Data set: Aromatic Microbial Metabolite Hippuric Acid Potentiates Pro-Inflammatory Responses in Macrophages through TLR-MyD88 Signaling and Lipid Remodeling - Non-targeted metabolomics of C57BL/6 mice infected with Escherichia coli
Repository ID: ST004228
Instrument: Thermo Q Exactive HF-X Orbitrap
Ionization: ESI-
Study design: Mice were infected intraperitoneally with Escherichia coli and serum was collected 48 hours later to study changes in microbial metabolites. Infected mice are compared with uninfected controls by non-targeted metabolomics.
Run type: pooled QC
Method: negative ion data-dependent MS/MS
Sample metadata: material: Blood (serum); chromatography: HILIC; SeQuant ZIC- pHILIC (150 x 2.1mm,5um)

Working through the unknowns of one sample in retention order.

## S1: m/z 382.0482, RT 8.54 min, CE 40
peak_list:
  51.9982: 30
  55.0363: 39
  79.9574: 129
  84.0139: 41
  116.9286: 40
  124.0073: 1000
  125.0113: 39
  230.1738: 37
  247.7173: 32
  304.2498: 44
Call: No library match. Candidate ion formulas, none certain: C16H11F3N3O3S-, score 0.63. If right, neutral C16H12F3N3O3S, [M-H]-.

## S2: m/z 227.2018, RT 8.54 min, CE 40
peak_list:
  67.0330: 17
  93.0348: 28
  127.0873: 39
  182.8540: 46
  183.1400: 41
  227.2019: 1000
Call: Ion C14H27O2-, likely [M-H]- of C14H28O2; structure open.

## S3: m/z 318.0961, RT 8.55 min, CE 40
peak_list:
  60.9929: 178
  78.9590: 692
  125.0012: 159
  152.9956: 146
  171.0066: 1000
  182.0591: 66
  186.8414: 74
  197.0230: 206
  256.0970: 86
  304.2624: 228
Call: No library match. Candidate ion formulas, none certain: C9H21NO9P-, score 0.46.

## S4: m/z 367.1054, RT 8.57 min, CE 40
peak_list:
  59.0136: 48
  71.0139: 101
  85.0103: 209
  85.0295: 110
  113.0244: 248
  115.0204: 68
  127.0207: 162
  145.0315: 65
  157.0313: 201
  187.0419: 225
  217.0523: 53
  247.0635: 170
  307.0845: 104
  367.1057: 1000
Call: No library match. No confident formula. Neutral losses: C2H4O2 to 307.0845, C6H12O6 to 187.0419.

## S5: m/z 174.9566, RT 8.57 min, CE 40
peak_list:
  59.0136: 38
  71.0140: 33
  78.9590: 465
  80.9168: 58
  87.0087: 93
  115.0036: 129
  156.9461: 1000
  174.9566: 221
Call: [M-H]- of CH6O6P2, probably Medronic acid, O=P(O)(O)CP(=O)(O)O. Confidence 0.78.
Candidates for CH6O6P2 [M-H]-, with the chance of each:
Medronic acid, O=P(O)(O)CP(=O)(O)O (0.78)
[hydroxy(hydroxymethyl)phosphoryl]phosphonic acid, O=P(O)(O)P(=O)(O)CO (0.05)
none of these (0.17)
Peak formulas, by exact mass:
78.9590 = O3P- metaphosphate
156.9461 = CH3O5P2- (H2O lost)
174.9566 = precursor

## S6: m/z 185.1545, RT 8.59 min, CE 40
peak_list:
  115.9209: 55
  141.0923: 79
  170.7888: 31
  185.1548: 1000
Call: Best ion formula, uncertain: C11H21O2-.

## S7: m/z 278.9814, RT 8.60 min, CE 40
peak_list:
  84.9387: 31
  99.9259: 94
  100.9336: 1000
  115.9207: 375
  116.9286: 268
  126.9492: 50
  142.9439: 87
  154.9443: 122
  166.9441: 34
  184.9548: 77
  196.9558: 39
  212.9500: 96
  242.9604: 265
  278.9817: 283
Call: Likely inorganic or metal-containing ion. Confidence 0.80.

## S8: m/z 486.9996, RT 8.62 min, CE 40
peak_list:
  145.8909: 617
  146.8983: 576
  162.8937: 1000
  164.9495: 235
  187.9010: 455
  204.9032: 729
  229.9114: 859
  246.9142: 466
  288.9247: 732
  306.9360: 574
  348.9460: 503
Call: Likely inorganic or metal-containing ion. Confidence 0.80.

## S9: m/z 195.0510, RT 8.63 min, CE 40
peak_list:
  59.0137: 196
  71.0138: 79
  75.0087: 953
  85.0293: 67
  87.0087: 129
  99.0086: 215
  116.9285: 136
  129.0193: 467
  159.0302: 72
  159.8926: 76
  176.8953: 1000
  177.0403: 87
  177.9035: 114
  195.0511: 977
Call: The ion is C6H11O7-. Likely class: Organooxygen compounds. Confidence 1.00.
Peak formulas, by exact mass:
59.0137 = C2H3O2-
71.0138 = C3H3O2-
75.0087 = C2H3O3-
85.0293 = C4H5O2-
87.0087 = C3H3O3-
99.0086 = C4H3O3- (C2H8O4 lost)
129.0193 = C5H5O4- (CH6O3 lost)
159.0302 = C6H7O5- (2 H2O lost)
177.0403 = C6H9O6- (H2O lost)
195.0511 = precursor

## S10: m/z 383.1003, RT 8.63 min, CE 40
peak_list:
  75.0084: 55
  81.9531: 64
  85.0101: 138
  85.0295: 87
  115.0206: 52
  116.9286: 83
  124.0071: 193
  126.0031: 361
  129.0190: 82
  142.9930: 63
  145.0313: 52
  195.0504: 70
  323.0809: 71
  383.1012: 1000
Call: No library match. No confident formula.

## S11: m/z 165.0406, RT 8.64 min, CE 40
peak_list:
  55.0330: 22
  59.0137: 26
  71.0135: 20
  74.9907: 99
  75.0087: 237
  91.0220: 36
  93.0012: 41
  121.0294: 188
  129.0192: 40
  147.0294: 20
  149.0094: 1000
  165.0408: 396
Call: The ion is C5H9O6-. A better scan would help confirm this. Confidence 0.98.
Peak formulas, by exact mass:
75.0087 = C2H3O3- (C3H6O3 lost)
129.0192 = C5H5O4- (2 H2O lost)
149.0094 = C4H5O6- (CH4 lost)
165.0408 = precursor

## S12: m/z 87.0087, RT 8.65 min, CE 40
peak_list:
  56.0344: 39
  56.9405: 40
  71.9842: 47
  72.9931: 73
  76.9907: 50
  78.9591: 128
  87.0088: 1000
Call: The ion is C3H3O3-. A better scan would help confirm this. The spectrum may be mixed.

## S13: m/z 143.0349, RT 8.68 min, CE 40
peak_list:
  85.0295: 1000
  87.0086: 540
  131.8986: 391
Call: Ion C6H7O4-, likely [M-H]- of C6H8O4; structure open. Confidence 0.79.
Candidates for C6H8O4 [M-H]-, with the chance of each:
4-hydroxy-2-methyloxane-3,5-dione, CC1OCC(=O)C(O)C1=O (0.07)
CC1=C(O)C(=O)C(O)CO1 (0.04)
none of these (0.89)
Peak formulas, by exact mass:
85.0295 = C4H5O2- (C2H2O2 lost)
87.0086 = C3H3O3- (C3H4O lost)

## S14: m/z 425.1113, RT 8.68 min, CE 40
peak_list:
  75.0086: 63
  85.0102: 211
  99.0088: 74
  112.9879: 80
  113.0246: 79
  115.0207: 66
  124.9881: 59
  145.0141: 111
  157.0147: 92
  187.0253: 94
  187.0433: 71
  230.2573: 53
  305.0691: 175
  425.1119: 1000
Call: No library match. No confident formula.

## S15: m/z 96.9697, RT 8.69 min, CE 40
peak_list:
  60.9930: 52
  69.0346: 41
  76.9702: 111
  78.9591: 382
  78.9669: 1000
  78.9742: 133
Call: Likely inorganic or metal-containing ion. Confidence 0.80.

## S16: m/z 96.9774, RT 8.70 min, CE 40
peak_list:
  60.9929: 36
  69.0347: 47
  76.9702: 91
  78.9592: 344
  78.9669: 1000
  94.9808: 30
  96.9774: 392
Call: Likely inorganic or metal-containing ion. Confidence 0.80. The spectrum may be mixed.

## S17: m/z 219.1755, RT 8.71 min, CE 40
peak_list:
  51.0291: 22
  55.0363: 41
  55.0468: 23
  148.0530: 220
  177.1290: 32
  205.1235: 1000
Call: Best ion formula, uncertain: C15H23O-. Much of the strong signal is not assigned to this ion.

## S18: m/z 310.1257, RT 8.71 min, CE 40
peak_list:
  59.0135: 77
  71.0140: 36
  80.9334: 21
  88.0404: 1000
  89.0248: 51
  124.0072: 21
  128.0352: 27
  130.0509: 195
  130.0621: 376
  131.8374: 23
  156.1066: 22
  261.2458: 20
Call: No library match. Candidate ion formulas, none certain: C10H20N3O8-, score 0.88. Assuming C10H20N3O8-: assigned ions: 130.0621 C4H8N3O2-, 130.0509 C5H8NO3-, 89.0248 C3H5O3-, 88.0404 C3H6NO2-, 59.0135 C2H3O2-. Neutral losses: C6H12O6 to 130.0621.

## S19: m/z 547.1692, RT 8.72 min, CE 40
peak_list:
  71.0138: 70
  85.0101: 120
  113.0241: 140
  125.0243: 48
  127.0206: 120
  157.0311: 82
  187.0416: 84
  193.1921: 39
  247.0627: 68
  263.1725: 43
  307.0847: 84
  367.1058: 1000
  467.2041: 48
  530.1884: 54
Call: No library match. No confident formula. Neutral losses: C6H12O6 to 367.1058.

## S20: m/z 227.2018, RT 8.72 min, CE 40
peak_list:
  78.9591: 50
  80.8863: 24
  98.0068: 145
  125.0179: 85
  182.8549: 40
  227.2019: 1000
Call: Best ion formula, uncertain: C14H27O2-.

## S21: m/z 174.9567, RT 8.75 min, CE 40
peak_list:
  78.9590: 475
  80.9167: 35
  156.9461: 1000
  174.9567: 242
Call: [M-H]- of CH6O6P2, probably Medronic acid, O=P(O)(O)CP(=O)(O)O. Confidence 0.79.
Candidates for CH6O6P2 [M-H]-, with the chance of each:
Medronic acid, O=P(O)(O)CP(=O)(O)O (0.79)
[hydroxy(hydroxymethyl)phosphoryl]phosphonic acid, O=P(O)(O)P(=O)(O)CO (0.05)
none of these (0.16)
Peak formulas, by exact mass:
78.9590 = O3P- metaphosphate
156.9461 = CH3O5P2- (H2O lost)
174.9567 = precursor

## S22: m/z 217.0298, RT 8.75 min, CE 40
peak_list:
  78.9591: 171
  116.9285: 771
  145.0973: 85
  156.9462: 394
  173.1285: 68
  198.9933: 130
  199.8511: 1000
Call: Likely inorganic or metal-containing ion. Confidence 0.80.

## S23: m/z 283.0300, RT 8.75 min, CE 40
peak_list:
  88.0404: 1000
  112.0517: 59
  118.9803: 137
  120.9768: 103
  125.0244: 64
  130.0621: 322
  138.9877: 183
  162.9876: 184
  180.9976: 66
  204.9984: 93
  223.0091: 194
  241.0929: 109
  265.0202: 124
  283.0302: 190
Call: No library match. No confident formula. Neutral losses: H2O to 265.0202, C2H4O2 to 223.0091, C6H10O5 to 120.9768.

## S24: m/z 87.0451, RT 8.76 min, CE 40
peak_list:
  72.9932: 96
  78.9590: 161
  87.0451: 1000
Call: Ion C4H7O2-, likely [M-H]- of C4H8O2; structure open. The spectrum may be mixed.

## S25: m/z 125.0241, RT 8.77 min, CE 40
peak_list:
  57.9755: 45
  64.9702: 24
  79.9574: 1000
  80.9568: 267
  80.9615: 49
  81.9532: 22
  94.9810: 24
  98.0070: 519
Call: Likely inorganic or metal-containing ion. Confidence 0.80. The spectrum may be mixed.

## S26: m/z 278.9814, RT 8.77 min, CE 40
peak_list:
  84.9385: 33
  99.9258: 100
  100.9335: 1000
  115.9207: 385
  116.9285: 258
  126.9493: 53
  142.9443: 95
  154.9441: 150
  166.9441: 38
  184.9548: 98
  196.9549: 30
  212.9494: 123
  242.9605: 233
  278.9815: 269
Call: Likely inorganic or metal-containing ion. Confidence 0.80.

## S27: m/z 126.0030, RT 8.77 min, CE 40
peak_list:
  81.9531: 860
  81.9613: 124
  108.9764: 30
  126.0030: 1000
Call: Likely inorganic or metal-containing ion. Confidence 0.80.

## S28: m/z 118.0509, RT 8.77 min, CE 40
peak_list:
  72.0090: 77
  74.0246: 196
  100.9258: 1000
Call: The ion is C4H8NO3-. The spectrum may be mixed.

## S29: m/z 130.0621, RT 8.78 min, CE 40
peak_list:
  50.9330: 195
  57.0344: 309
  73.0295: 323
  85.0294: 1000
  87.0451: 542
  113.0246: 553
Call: Best ion formula, uncertain: C4H8N3O2-.
